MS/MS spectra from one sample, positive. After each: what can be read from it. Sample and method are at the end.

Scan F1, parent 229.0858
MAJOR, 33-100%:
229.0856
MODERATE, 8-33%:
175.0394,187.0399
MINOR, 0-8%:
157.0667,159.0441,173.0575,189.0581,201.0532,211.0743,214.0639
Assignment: Ion C14H13O3+, likely [M+H]+ of C14H12O3; structure open. Class: Coumarins and derivatives. RT 3.0 min.
Ranked candidates for C14H12O3 [M+H]+: Seselin, CC1(C)C=Cc2c(ccc3ccc(=O)oc23)O1 (0.09); angenomalin, C=C(C)C1Cc2c(ccc3ccc(=O)oc23)O1 (0.07); none of these (0.84)
Peak formulas, by exact mass: m/z 229.0856 C14H13O3+ (precursor); m/z 211.0743 C14H11O2+ (H2O lost); m/z 201.0532 C12H9O3+ (C2H4 lost); m/z 187.0399 C11H7O3+ (C3H6 lost); m/z 175.0394 C10H7O3+ (C4H6 lost); m/z 159.0441 C10H7O2+ (C4H6O lost)

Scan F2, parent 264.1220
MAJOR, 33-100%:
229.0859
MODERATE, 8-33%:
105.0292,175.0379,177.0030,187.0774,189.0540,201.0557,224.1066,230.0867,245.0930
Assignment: Tentative composition C14H18NO4+. RT 3.0 min.
Peak formulas, by exact mass: m/z 229.0859 C14H13O3+ (H2O + NH3 lost); m/z 201.0557 C12H9O3+ (C2H9NO lost); m/z 189.0540 C11H9O3+ (C3H9NO lost); m/z 175.0379 C10H7O3+ (C4H11NO lost)

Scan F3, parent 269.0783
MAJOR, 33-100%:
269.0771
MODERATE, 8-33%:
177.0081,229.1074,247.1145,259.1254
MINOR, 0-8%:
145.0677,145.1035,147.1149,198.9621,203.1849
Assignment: The ion is C14H14NaO4+. Another ion of the same compound would help confirm this. RT 3.0 min.

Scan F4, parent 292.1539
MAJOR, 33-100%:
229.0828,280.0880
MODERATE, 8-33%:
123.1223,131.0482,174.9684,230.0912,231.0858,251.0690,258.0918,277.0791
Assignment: Tentative composition C16H22NO4+. Another ion of the same compound would help confirm this. Much of the strong signal is not assigned to this ion. RT 3.0 min.

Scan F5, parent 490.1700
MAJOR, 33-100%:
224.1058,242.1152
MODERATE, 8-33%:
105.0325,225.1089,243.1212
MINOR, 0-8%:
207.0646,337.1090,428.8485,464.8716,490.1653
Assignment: Ion C24H28NO10+, likely [M+H]+ of C24H27NO10; structure open. RT 3.0 min.
Ranked candidates for C24H27NO10 [M+H]+: O=C(O)CC(=O)OCC1OC(OC(CNC(=O)c2ccccc2)c2ccccc2)C(O)C(O)C1O (in silico) (0.19); none of these (0.81)
Peak formulas, by exact mass: m/z 490.1653 C24H28NO10+ (precursor); m/z 224.1058 C15H14NO+; m/z 105.0325 C7H5O+

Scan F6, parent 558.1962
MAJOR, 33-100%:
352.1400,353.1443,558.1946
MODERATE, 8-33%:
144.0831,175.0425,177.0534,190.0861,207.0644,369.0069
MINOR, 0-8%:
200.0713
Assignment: Tentative composition C28H32NO11+. This scan alone may not settle the call. RT 3.0 min.
Peak formulas, by exact mass: m/z 558.1946 C28H32NO11+ (precursor); m/z 352.1400 C17H22NO7+; m/z 207.0644 C11H11O4+; m/z 200.0713 C12H10NO2+; m/z 190.0861 C11H12NO2+; m/z 177.0534 C10H9O3+

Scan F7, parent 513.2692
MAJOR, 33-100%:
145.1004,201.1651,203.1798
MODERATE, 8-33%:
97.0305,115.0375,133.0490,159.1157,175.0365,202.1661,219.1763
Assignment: Tentative composition C26H41O10+. RT 3.0 min.
Peak formulas, by exact mass: m/z 203.1798 C15H23+; m/z 201.1651 C15H21+; m/z 159.1157 C12H15+; m/z 145.1004 C11H13+; m/z 133.0490 C5H9O4+; m/z 115.0375 C5H7O3+

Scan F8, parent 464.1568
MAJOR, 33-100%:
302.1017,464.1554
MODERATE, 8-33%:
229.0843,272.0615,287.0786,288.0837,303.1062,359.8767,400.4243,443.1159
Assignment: Ion C22H26NO10+, likely [M+H]+ of C22H25NO10; structure open. Class: Quinolines and derivatives. This scan alone may not settle the call. RT 3.1 min.
Peak formulas, by exact mass: m/z 464.1554 C22H26NO10+ (precursor); m/z 302.1017 C16H16NO5+; m/z 272.0615 C7H14NO10+; m/z 229.0843 C14H13O3+

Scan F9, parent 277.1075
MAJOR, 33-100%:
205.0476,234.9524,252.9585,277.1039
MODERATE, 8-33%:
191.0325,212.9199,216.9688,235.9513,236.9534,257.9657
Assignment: Tentative composition C15H17O5+. Much of the strong signal is not assigned to this ion. RT 3.2 min.

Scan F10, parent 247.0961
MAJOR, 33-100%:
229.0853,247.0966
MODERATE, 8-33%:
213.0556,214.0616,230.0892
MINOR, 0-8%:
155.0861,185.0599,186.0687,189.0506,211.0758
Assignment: [M+H]+ of C14H14O4; best candidate, uncertain: Marmesin, CC(C)(O)C1Cc2cc3ccc(=O)oc3cc2O1. Class: Coumarins and derivatives. RT 3.2 min.
Ranked candidates for C14H14O4 [M+H]+: Marmesin, CC(C)(O)C1Cc2cc3ccc(=O)oc3cc2O1 (0.65); Aegelinol, CC1(C)Oc2cc3oc(=O)ccc3cc2CC1O (0.09); CC(C)(O)C1COc2cc3oc(=O)ccc3cc21 (0.03); none of these (0.23)
Peak formulas, by exact mass: m/z 247.0966 C14H15O4+ (precursor); m/z 229.0853 C14H13O3+ (H2O lost); m/z 213.0556 C13H9O3+ (CH6O lost)

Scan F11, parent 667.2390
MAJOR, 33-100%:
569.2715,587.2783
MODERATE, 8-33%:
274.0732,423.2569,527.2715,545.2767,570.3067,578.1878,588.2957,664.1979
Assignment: Tentative composition C30H44NaO13S+. RT 3.2 min.
Peak formulas, by exact mass: m/z 587.2783 C30H44NaO10+ (SO3 lost); m/z 569.2715 C30H42NaO9+ (H2O4S lost)

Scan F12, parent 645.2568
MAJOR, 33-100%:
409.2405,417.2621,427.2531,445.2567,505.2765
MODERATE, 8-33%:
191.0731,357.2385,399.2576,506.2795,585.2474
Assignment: Ion C30H45O13S+, likely [M+H]+ of C30H44O13S; structure open. This scan alone may not settle the call. RT 3.2 min.
Peak formulas, by exact mass: m/z 505.2765 C28H41O8+; m/z 445.2567 C26H37O6+; m/z 191.0731 C8H15O3S+

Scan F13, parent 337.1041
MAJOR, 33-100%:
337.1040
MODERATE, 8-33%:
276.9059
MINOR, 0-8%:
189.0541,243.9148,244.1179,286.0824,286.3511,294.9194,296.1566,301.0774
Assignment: Tentative composition C20H17O5+. This scan alone may not settle the call. RT 3.3 min.

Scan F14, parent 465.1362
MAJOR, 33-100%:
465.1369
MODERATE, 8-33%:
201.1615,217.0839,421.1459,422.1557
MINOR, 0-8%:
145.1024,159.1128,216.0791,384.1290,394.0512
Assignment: Tentative composition C20H26NaO11+. RT 3.3 min.
Peak formulas, by exact mass: m/z 465.1369 C20H26NaO11+ (precursor); m/z 421.1459 C19H26NaO9+ (CO2 lost); m/z 145.1024 C11H13+

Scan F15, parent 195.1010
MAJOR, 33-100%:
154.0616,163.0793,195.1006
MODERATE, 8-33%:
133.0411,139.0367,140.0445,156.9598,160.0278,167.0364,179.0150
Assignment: Ion C11H15O3+, likely [M+H]+ of C11H14O3; structure open. Much of the strong signal is not assigned to this ion. RT 3.3 min.

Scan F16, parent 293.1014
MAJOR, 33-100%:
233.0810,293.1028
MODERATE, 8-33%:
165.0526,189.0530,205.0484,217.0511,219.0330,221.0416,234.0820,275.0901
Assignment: Tentative composition C15H17O6+. This scan alone may not settle the call. RT 3.3 min.
Peak formulas, by exact mass: m/z 293.1028 C15H17O6+ (precursor); m/z 275.0901 C15H15O5+ (H2O lost); m/z 233.0810 C13H13O4+ (C2H4O2 lost); m/z 217.0511 C12H9O4+ (C3H8O2 lost); m/z 205.0484 C11H9O4+ (C4H8O2 lost); m/z 189.0530 C11H9O3+

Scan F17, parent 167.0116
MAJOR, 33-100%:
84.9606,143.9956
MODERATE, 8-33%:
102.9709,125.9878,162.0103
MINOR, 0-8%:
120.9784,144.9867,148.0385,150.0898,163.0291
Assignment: Reads as inorganic or metal-containing ion. RT 3.4 min.

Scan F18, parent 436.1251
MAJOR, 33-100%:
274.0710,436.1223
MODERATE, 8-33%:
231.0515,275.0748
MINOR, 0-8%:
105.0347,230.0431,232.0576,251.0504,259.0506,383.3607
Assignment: Ion C20H22NO10+, likely [M+H]+ of C20H21NO10; structure open. RT 3.5 min.
Peak formulas, by exact mass: m/z 436.1223 C20H22NO10+ (precursor); m/z 274.0710 C14H12NO5+; m/z 231.0515 C9H11O7+; m/z 230.0431 C12H8NO4+; m/z 105.0347 C7H5O+

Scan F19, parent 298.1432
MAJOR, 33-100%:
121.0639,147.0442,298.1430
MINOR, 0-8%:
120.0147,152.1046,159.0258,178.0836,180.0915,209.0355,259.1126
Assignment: Tentative composition C18H20NO3+. This scan alone may not settle the call. RT 3.5 min.
Peak formulas, by exact mass: m/z 298.1430 C18H20NO3+ (precursor); m/z 147.0442 C9H7O2+; m/z 121.0639 C8H9O+

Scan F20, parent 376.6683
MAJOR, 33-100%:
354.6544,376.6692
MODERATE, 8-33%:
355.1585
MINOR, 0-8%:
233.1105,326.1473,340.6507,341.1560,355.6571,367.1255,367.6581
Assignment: Reads as inorganic or metal-containing ion. This scan alone may not settle the call. RT 3.6 min.

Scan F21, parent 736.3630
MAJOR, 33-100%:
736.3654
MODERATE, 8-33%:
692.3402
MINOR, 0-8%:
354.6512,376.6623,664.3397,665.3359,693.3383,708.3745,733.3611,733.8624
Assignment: Ion C35H51N7NaO9+, likely [M+Na]+ of C35H51N7O9; structure open. RT 3.6 min.

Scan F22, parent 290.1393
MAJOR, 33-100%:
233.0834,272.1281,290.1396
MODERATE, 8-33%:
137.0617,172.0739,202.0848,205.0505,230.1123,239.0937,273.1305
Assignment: Ion C16H20NO4+, likely [M+H]+ of C16H19NO4; structure open. RT 3.6 min.
Peak formulas, by exact mass: m/z 290.1396 C16H20NO4+ (precursor); m/z 272.1281 C16H18NO3+ (H2O lost); m/z 205.0505 C11H9O4+ (C5H11N lost); m/z 202.0848 C12H12NO2+ (C4H8O2 lost)

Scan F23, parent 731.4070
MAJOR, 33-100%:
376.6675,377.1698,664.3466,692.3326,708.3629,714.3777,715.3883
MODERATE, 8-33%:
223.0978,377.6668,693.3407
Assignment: Ion C35H55N8O9+, likely [M+NH4]+ of C35H51N7O9; structure open. RT 3.6 min.
Ranked candidates for C35H51N7O9 [M+NH4]+: CC(C)C1NC(=O)C2CCCN2C(=O)C(C(C)C)NC(=O)C2CCCN2C(=O)C(C(C)O)NC(=O)CNC(=O)C(Cc2ccc(O)cc2)NC1=O (in silico) (0.10); none of these (0.90)
Peak formulas, by exact mass: m/z 714.3777 C35H52N7O9+ (NH3 lost); m/z 664.3466 C34H46N7O7+ (CH9NO2 lost)

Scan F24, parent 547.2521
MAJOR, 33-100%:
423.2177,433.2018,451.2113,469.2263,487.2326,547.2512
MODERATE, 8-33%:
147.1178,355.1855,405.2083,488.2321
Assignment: The ion is C29H39O10+. RT 3.7 min.
Peak formulas, by exact mass: m/z 547.2512 C29H39O10+ (precursor); m/z 487.2326 C27H35O8+ (C2H4O2 lost); m/z 451.2113 C27H31O6+ (C2H8O4 lost); m/z 433.2018 C27H29O5+; m/z 423.2177 C26H31O5+; m/z 147.1178 C11H15+

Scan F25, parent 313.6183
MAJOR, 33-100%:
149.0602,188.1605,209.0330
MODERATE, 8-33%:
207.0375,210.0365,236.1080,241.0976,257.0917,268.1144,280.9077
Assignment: Unknown. RT 3.7 min.

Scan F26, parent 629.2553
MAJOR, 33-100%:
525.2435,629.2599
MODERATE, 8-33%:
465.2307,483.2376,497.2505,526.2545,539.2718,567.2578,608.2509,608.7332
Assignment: Ion C31H42NaO12+, likely [M+Na]+ of C31H42O12; structure open. RT 3.8 min.
Peak formulas, by exact mass: m/z 629.2599 C31H42NaO12+ (precursor); m/z 567.2578 C30H40NaO9+ (CH2O3 lost)

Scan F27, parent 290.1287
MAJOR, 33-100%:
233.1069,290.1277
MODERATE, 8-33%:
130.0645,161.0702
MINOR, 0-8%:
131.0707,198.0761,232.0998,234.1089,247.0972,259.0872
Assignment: Ion C18H16N3O+, likely [M+H]+ of C18H15N3O; structure open. RT 3.8 min.
Peak formulas, by exact mass: m/z 290.1277 C18H16N3O+ (precursor); m/z 259.0872 C17H11N2O+ (CH5N lost); m/z 233.1069 C16H13N2+ (C2H3NO lost); m/z 161.0702 C9H9N2O+; m/z 130.0645 C9H8N+

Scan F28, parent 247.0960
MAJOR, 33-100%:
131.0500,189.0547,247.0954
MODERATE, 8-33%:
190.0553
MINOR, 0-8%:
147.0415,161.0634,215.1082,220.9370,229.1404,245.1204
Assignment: Tentatively 7-methoxy-8-(3-oxobutyl)chromen-2-one, COc1ccc2ccc(=O)oc2c1CCC(C)=O or a related isomer (C14H14O4, [M+H]+). Class: Coumarins and derivatives. RT 3.8 min.
Ranked candidates for C14H14O4 [M+H]+: 7-methoxy-8-(3-oxobutyl)chromen-2-one, COc1ccc2ccc(=O)oc2c1CCC(C)=O (0.42); none of these (0.58)
Peak formulas, by exact mass: m/z 247.0954 C14H15O4+ (precursor); m/z 189.0547 C11H9O3+ (C3H6O lost); m/z 131.0500 C9H7O+

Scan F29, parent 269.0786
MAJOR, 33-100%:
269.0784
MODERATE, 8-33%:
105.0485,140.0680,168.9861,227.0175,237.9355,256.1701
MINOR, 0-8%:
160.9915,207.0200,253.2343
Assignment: The ion is C14H14NaO4+. Another ion of the same compound would help confirm this. RT 3.8 min.

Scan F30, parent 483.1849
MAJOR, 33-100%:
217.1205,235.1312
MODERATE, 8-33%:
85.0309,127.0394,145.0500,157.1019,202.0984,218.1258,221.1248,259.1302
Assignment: Ion C23H31O11+, likely [M+H]+ of C23H30O11; structure open. RT 3.8 min.
Peak formulas, by exact mass: m/z 259.1302 C16H19O3+; m/z 235.1312 C14H19O3+; m/z 217.1205 C14H17O2+; m/z 157.1019 C12H13+; m/z 145.0500 C6H9O4+; m/z 127.0394 C6H7O3+

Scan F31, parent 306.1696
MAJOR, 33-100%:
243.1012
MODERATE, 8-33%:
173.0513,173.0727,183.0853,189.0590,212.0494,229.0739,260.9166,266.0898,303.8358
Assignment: Tentative composition C17H24NO4+. Much of the strong signal is not assigned to this ion. RT 3.9 min.

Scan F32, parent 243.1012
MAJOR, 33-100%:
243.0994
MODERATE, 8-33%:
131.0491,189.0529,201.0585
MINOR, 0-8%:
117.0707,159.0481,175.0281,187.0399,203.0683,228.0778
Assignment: The ion is C15H15O3+. RT 3.9 min.

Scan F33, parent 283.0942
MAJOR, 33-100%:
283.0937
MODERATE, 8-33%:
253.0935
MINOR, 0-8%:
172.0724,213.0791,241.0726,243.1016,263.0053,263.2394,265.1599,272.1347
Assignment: The ion is C15H16NaO4+. Another ion of the same compound would help confirm this. RT 4.0 min.

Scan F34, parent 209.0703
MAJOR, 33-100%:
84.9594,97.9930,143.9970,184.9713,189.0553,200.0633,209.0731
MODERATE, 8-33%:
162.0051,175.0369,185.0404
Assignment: No annotation. RT 4.0 min.

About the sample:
Species: Citrus sinensis
Acquired on: maXis 4G
Preparation in this study: Ethanol extraction of leaf, budwood and root tissue; LC-MS/MS on a Bruker maXis 4G qTOF; ethanol blanks run on plates.
Study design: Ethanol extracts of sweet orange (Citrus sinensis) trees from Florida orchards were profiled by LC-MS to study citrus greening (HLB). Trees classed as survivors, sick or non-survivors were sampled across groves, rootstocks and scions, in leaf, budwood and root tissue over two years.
Material: Roots
Extract: ethanol
Genotype: rootstock Sour Orange
Strain: Parson Brown scion
Setting: orchard grove
Disease rating: 3.5
Health: Sick
Dataset: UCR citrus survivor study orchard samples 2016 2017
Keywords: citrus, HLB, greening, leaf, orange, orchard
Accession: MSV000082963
